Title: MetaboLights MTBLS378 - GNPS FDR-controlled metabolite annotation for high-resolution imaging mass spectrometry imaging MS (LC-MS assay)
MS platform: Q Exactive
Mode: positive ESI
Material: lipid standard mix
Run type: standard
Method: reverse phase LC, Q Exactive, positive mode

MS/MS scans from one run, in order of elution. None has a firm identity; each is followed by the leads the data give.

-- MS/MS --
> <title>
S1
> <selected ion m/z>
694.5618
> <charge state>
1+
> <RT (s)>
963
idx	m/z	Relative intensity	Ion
1	491.373	1000	C30H51O5+
2	337.274	388	C21H37O3+
3	184.074	298
4	109.102	158	C8H13+
5	277.217	150	C18H29O2+
6	351.253	134	C21H35O4+
7	81.071	102	C6H9+
8	95.086	90	C7H11+
9	67.055	80	C5H7+
10	263.237	78	C18H31O+
11	173.118	69	C9H17O3+
12	155.107	67	C9H15O2+
13	335.258	54	C21H35O3+
14	227.128	53	C12H19O4+
15	121.101	51	C9H13+
16	161.132	49	C12H17+
17	123.117	48	C9H15+
18	531.405	47
19	93.071	47	C7H9+
20	135.117	46	C10H15+
21	133.102	42	C10H13+
22	259.207	41	C18H27O+
23	149.132	41	C11H17+
24	83.086	40	C6H11+
25	119.086	40	C9H11+
26	168.175	40	C11H22N+
27	615.502	36
28	107.086	35
Tentative composition C41H76NO7+. Estimated probability 0.51.

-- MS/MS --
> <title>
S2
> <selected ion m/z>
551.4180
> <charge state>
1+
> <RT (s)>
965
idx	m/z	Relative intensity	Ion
1	488.350	1000	C26H51NO5P+ loss of C2H9NO
2	264.269	600	C18H34N+
3	408.384	459	C26H50NO2+
4	390.373	364	C26H48NO+
5	184.074	112
Tentative composition C28H60N2O6P+. Estimated probability 0.67.
Candidates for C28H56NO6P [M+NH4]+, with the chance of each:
0.09 CCCCCCCCCCCCCC=CC(O)C(COP(=O)(O)OCC)NC(=O)CCCCCCC (in silico)
0.91 something else

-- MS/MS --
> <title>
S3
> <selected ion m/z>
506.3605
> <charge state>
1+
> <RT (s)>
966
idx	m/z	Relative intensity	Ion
1	264.269	1000	C18H34N+
2	390.373	327
3	488.350	286	C26H51NO5P+ loss of H2O
4	408.383	244	C26H50NO2+ loss of H3PO4
5	144.138	28
6	247.242	25
Probably CerP 26:1;O2, C26H52NO6P, as [M+H]+. Estimated probability 0.80.
